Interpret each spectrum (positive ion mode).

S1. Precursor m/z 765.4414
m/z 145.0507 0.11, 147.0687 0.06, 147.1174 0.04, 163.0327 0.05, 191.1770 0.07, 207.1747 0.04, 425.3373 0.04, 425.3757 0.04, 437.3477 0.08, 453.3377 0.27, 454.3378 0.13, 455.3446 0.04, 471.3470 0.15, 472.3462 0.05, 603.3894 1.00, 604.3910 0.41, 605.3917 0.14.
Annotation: Mass differences fit C6H10O5 to 603.3894. Fragments with one fitting formula: 145.0507 C7H5N4+. Formula: undetermined. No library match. Elutes at 303 s.

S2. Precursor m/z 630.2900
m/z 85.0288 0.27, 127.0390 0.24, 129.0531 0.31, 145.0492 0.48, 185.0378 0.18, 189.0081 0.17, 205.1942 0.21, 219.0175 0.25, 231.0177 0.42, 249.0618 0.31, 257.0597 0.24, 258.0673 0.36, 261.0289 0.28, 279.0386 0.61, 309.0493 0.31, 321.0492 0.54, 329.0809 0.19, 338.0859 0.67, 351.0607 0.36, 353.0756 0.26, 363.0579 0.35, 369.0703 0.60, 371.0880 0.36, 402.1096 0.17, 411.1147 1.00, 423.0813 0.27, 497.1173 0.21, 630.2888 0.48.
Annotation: Fragments with one fitting formula: 127.0390 C6H7O3+, 85.0288 C4H5O2+. Formula: undetermined. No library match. Elutes at 305 s.

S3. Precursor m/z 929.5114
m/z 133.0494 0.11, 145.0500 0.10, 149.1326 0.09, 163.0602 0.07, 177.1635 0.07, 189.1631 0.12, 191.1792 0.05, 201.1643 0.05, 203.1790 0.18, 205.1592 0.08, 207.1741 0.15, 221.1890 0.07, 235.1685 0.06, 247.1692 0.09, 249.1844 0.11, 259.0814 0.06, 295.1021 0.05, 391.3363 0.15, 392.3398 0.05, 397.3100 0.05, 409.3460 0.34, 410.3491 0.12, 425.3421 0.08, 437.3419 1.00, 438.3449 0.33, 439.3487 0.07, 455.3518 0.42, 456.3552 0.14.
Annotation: Likely formula C47H76O18 ([M+H]+, ion C47H77O18+). Elutes at 308 s.
Candidates for C47H76O18 [M+H]+, with the chance of each: Medicoside F, CC1(C)CCC2(C(=O)OC3OC(CO)C(O)C(O)C3O)CCC3(C)C(=CCC4C5(C)CCC(OC6OCC(O)C(O)C6OC6OC(CO)C(O)C(O)C6O)C(C)(CO)C5CCC43C)C2C1 4%; CC1(C)CCC2(C(=O)O)CCC3(C)C(=CCC4C5(C)CCC(OC6OCC(O)C(O)C6OC6OC(CO)C(O)C(OC7OC(CO)C(O)C(O)C7O)C6O)C(C)(CO)C5CCC43C)C2C1 4%; CC1(C)CCC2(C(=O)O)CCC3(C)C(=CCC4C5(C)CCC(OC6OCC(OC7OC(CO)C(OC8OC(CO)C(O)C(O)C8O)C(O)C7O)C(O)C6O)C(C)(CO)C5CCC43C)C2C1 4%; none of these 88%
Fragment ions: 133.0494 C5H9O4+; 145.0500 C6H9O4+; 149.1326 C11H17+; 163.0602 C6H11O5+; 177.1635 C13H21+; 189.1631 C14H21+; 191.1792 C14H23+; 201.1643 C15H21+; 203.1790 C15H23+; 205.1592 C14H21O+; 207.1741 C14H23O+; 235.1685 C15H23O2+; 247.1692 C16H23O2+; 249.1844 C16H25O2+; 259.0814 C11H15O7+; 295.1021 C11H19O9+; 391.3363 C29H43+; 397.3100 C27H41O2+; 409.3460 C29H45O+; 425.3421 C29H45O2+; 437.3419 C30H45O2+; 455.3518 C30H47O3+

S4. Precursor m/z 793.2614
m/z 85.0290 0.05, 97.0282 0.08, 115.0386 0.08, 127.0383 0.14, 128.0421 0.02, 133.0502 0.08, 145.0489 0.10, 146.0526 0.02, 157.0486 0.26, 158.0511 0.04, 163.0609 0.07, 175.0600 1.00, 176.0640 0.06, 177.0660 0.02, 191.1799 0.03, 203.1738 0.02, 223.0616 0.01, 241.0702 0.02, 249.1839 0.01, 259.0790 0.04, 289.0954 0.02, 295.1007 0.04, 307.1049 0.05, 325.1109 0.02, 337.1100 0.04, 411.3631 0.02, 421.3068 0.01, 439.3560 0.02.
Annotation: Tentative composition C30H49O24+. Elutes at 316 s.
Fragment ions: 85.0290 C4H5O2+; 97.0282 C5H5O2+; 115.0386 C5H7O3+; 127.0383 C6H7O3+; 133.0502 C5H9O4+; 145.0489 C6H9O4+; 163.0609 C6H11O5+; 175.0600 C7H11O5+

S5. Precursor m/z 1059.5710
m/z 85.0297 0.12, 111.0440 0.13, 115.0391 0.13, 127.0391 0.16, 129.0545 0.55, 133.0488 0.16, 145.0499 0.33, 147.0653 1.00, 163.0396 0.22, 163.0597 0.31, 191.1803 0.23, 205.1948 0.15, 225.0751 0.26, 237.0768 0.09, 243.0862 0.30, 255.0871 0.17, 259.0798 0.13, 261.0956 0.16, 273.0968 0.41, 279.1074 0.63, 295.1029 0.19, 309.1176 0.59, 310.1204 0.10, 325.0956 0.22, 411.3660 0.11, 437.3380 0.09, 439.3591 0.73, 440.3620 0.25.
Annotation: Likely formula C53H86O21 ([M+H]+, ion C53H87O21+). Elutes at 319 s.
Candidates for C53H86O21 [M+H]+, with the chance of each: Pulchinenoside E2, CC1OC(OC2C(OC3CCC4(C)C(CCC5(C)C4CC=C4C6CC(C)(C)CCC6(C(=O)O)CCC45C)C3(C)C)OCC(O)C2O)C(O)C(OC2OC(CO)C(OC3OC(CO)C(O)C(O)C3O)C(O)C2O)C1O 12%; CC1OC(OC2C(OC3C(OC4CCC5(C)C(CCC6(C)C5CC=C5C7CC(C)(C)CCC7(C(=O)OC7OC(CO)C(O)C(O)C7O)CCC56C)C4(C)C)OCC(O)C3O)OC(CO)C(O)C2O)C(O)C(O)C1O 6%; none of these 82%
Fragment ions: 111.0440 C6H7O2+; 115.0391 C5H7O3+; 127.0391 C6H7O3+; 129.0545 C6H9O3+; 133.0488 C5H9O4+; 145.0499 C6H9O4+; 147.0653 C6H11O4+; 163.0597 C6H11O5+; 191.1803 C14H23+; 205.1948 C15H25+; 225.0751 C11H13O5+; 237.0768 C12H13O5+; 243.0862 C11H15O6+; 255.0871 C12H15O6+; 273.0968 C12H17O7+; 279.1074 C11H19O8+; 295.1029 C11H19O9+; 309.1176 C12H21O9+; 439.3591 C30H47O2+

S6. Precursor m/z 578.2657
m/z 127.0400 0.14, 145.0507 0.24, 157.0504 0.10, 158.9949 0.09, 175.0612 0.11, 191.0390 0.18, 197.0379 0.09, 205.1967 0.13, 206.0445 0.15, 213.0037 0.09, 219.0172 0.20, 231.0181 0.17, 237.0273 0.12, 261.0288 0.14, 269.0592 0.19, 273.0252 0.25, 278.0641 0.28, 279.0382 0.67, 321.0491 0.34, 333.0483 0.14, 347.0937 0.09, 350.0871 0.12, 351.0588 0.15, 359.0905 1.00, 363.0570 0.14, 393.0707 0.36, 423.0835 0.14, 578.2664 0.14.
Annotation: Formula: undetermined. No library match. Elutes at 322 s.

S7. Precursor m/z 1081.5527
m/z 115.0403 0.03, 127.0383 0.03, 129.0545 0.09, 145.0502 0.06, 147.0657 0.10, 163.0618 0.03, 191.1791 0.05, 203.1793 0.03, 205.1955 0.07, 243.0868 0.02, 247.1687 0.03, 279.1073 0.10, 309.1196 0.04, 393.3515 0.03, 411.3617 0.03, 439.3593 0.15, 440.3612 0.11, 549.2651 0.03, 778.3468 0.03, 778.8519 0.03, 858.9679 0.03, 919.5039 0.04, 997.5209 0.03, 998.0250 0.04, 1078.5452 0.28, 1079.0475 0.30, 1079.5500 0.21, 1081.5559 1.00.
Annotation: Tentative composition C53H86NaO21+. Elutes at 326 s.

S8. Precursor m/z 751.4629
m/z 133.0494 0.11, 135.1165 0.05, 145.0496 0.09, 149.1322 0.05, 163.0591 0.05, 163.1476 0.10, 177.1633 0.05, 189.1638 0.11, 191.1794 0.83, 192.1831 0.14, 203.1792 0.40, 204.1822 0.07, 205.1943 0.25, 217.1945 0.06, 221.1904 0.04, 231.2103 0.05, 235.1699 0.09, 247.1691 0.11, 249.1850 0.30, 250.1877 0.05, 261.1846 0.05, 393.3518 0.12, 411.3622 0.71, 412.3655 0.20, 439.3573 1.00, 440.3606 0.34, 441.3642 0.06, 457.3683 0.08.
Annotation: Likely formula C41H66O12 ([M+H]+, ion C41H67O12+). Elutes at 330 s.
Candidates for C41H66O12 [M+H]+, with the chance of each: Saponin PE, CC1(C)CCC2(C(=O)O)CCC3(C)C(=CCC4C5(C)CCC(OC6OCC(O)C(O)C6OC6OC(CO)C(O)C(O)C6O)C(C)(C)C5CCC43C)C2C1 15%; CC1(C)CCC2(C(=O)OC3OC(COC4OCC(O)C(O)C4O)C(O)C(O)C3O)CCC3(C)C(=CCC4C5(C)CCC(O)C(C)(C)C5CCC43C)C2C1 4%; CC1(C)CCC2(C(=O)O)CCC3(C)C(=CCC4C5(C)CCC(OC6OC(COC7OC(CO)C(O)C7O)C(O)C(O)C6O)C(C)(C)C5CCC43C)C2C1 3%; Oleanolic acid 3-[glucosyl-(1->4)-xyloside], CC1(C)CCC2(C(=O)O)CCC3(C)C(=CCC4C5(C)CCC(OC6OCC(OC7OC(CO)C(O)C(O)C7O)C(O)C6O)C(C)(C)C5CCC43C)C2C1 3%; none of these 75%
Fragment ions: 133.0494 C5H9O4+; 135.1165 C10H15+; 145.0496 C6H9O4+; 149.1322 C11H17+; 163.1476 C12H19+; 177.1633 C13H21+; 189.1638 C14H21+; 191.1794 C14H23+; 203.1792 C15H23+; 217.1945 C16H25+; 221.1904 C15H25O+; 231.2103 C17H27+; 235.1699 C15H23O2+; 247.1691 C16H23O2+; 249.1850 C16H25O2+; 261.1846 C17H25O2+; 393.3518 C29H45+; 411.3622 C29H47O+; 439.3573 C30H47O2+; 457.3683 C30H49O3+

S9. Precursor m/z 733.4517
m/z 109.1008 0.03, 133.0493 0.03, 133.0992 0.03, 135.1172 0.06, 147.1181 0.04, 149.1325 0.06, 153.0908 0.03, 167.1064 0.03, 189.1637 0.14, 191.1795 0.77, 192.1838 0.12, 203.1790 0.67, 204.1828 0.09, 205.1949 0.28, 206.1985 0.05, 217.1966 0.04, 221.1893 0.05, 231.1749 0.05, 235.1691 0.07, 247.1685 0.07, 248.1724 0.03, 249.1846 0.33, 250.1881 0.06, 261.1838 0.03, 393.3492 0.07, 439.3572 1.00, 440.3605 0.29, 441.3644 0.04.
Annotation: Likely formula C41H66O12 ([M+H-H2O]+, ion C41H65O11+). Elutes at 333 s.
Candidates for C41H66O12 [M+H-H2O]+, with the chance of each: Saponin PE, CC1(C)CCC2(C(=O)O)CCC3(C)C(=CCC4C5(C)CCC(OC6OCC(O)C(O)C6OC6OC(CO)C(O)C(O)C6O)C(C)(C)C5CCC43C)C2C1 8%; Oleanolic acid 3-[glucosyl-(1->4)-xyloside], CC1(C)CCC2(C(=O)O)CCC3(C)C(=CCC4C5(C)CCC(OC6OCC(OC7OC(CO)C(O)C(O)C7O)C(O)C6O)C(C)(C)C5CCC43C)C2C1 3%; CC1(C)CCC2(C(=O)OC3OC(CO)C(O)C(O)C3O)CCC3(C)C(=CCC4C5(C)CCC(OC6OCC(O)C(O)C6O)C(C)(C)C5CCC43C)C2C1 3%; none of these 86%
Fragment ions: 135.1172 C10H15+; 149.1325 C11H17+; 189.1637 C14H21+; 191.1795 C14H23+; 203.1790 C15H23+; 205.1949 C15H25+; 221.1893 C15H25O+; 231.1749 C16H23O+; 235.1691 C15H23O2+; 247.1685 C16H23O2+; 249.1846 C16H25O2+; 439.3572 C30H47O2+

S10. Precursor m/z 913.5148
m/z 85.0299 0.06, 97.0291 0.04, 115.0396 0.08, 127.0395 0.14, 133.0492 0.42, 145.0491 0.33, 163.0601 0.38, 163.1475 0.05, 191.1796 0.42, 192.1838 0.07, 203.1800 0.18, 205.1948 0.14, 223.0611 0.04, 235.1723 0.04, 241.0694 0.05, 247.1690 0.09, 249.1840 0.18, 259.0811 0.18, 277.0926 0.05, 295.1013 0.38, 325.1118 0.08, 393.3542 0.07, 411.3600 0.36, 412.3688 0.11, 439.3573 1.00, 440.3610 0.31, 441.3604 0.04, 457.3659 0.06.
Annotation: Tentatively CC1(C)CCC2(C(=O)O)CCC3(C)C(=CCC4C5(C)CCC(OC6OCC(O)C(OC7OC(CO)C(O)C(O)C7OC7OC(CO)C(O)C(O)C7O)C6O)C(C)(C)C5CCC43C)C2C1 or a related isomer (C47H76O17, [M+H]+). Elutes at 334 s.
Fragment ions: 97.0291 C5H5O2+; 115.0396 C5H7O3+; 127.0395 C6H7O3+; 133.0492 C5H9O4+; 145.0491 C6H9O4+; 163.0601 C6H11O5+; 163.1475 C12H19+; 191.1796 C14H23+; 203.1800 C15H23+; 205.1948 C15H25+; 223.0611 C11H11O5+; 247.1690 C16H23O2+; 259.0811 C11H15O7+; 277.0926 C11H17O8+; 412.3688 C29H48O+•; 439.3573 C30H47O2+

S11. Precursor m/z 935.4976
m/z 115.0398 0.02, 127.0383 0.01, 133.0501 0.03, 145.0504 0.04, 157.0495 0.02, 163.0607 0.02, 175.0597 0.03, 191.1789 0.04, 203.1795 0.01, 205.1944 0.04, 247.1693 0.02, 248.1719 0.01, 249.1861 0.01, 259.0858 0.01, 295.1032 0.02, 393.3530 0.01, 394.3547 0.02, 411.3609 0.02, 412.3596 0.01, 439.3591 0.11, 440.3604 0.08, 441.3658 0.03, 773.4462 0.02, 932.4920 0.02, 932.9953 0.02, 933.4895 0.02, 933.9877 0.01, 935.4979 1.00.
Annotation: Tentatively CC1(C)CCC2(C(=O)O)CCC3(C)C(=CCC4C5(C)CCC(OC6OCC(O)C(OC7OC(CO)C(O)C(O)C7OC7OC(CO)C(O)C(O)C7O)C6O)C(C)(C)C5CCC43C)C2C1 or a related isomer (C47H76O17, [M+Na]+). Another ion of the same compound would help confirm this. Elutes at 334 s.
Fragment ions: 115.0398 C5H7O3+; 127.0383 C6H7O3+; 133.0501 C5H9O4+; 145.0504 C6H9O4+; 157.0495 C7H9O4+; 163.0607 C6H11O5+; 175.0597 C7H11O5+; 191.1789 C14H23+; 203.1795 C15H23+; 205.1944 C15H25+; 247.1693 C16H23O2+; 249.1861 C16H25O2+; 295.1032 C11H19O9+; 393.3530 C29H45+; 439.3591 C30H47O2+; 773.4462 C41H66NaO12+ loss of C6H10O5; 935.4979 C47H76NaO17+ precursor

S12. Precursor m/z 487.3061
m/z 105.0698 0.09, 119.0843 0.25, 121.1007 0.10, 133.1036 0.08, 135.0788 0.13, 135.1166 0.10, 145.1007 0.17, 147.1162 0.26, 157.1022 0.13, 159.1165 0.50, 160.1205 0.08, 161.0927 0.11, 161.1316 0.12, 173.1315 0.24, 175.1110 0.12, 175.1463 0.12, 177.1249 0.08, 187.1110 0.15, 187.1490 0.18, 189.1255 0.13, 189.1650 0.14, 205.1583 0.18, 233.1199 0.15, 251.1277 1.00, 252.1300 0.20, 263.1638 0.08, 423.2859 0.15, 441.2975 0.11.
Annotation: Fragments with one fitting formula: 161.0927 C6H13N2O3+, 159.1165 C12H15+, 145.1007 C11H13+, 135.1166 C10H15+, 121.1007 C9H13+, 105.0698 C8H9+. Formula: undetermined. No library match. Elutes at 340 s.

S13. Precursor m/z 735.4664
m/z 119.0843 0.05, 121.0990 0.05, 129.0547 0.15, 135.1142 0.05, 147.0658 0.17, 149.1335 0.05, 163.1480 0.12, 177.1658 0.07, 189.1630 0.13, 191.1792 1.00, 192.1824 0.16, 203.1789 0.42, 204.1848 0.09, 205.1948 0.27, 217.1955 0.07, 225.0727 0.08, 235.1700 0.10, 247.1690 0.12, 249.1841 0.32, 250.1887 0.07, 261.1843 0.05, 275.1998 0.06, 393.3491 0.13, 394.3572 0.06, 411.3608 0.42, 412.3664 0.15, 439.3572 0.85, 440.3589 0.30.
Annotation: Tentatively beta-Hederin, CC1OC(OC2C(OC3CCC4(C)C(CCC5(C)C4CC=C4C6CC(C)(C)CCC6(C(=O)O)CCC45C)C3(C)C)OCC(O)C2O)C(O)C(O)C1O or a related isomer (C41H66O11, [M+H]+). Elutes at 343 s.
Candidates for C41H66O11 [M+H]+, with the chance of each: beta-Hederin, CC1OC(OC2C(OC3CCC4(C)C(CCC5(C)C4CC=C4C6CC(C)(C)CCC6(C(=O)O)CCC45C)C3(C)C)OCC(O)C2O)C(O)C(O)C1O 22%; CC1OC(OC2C(O)COC(OC3CCC4(C)C(CCC5(C)C4CC=C4C6CC(C)(C)CCC6(C(=O)O)CCC45C)C3(C)C)C2O)C(O)C(O)C1O 3%; none of these 75%
Fragment ions: 129.0547 C6H9O3+; 147.0658 C6H11O4+; 149.1335 C11H17+; 163.1480 C12H19+; 189.1630 C14H21+; 191.1792 C14H23+; 203.1789 C15H23+; 205.1948 C15H25+; 217.1955 C16H25+; 235.1700 C15H23O2+; 247.1690 C16H23O2+; 249.1841 C16H25O2+; 261.1843 C17H25O2+; 275.1998 C18H27O2+; 411.3608 C29H47O+; 439.3572 C30H47O2+

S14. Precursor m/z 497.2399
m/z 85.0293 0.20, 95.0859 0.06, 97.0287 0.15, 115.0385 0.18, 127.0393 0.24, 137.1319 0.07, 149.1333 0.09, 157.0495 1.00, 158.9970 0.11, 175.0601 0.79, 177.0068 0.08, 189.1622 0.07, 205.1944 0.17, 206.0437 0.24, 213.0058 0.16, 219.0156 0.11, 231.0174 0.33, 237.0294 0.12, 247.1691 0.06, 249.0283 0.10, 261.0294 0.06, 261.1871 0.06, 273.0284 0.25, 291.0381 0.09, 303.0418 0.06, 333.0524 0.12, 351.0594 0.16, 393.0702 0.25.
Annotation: Fragments with one fitting formula: 149.1333 C11H17+, 127.0393 C6H7O3+, 115.0385 C5H7O3+, 97.0287 C5H5O2+, 95.0859 C7H11+. Formula: undetermined. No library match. Elutes at 346 s.

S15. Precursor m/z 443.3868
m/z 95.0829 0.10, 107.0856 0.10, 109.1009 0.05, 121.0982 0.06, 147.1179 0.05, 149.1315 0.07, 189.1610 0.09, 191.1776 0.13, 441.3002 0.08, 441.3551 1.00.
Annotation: Fragments with one fitting formula: 109.1009 C8H13+, 107.0856 C8H11+. Formula: undetermined. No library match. Elutes at 529 s.

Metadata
Source given for the study: food metagenome
Mass spectrometer: maXis
Run details: method: C18 RP-UHPLC, positive mode, Bruker maXis Impact; food type: Tea_leaf_unsweetened; setting: food; material: yerba mate; extract: ethanol
Project: GFOP - Food subset - Ion Identity Networking
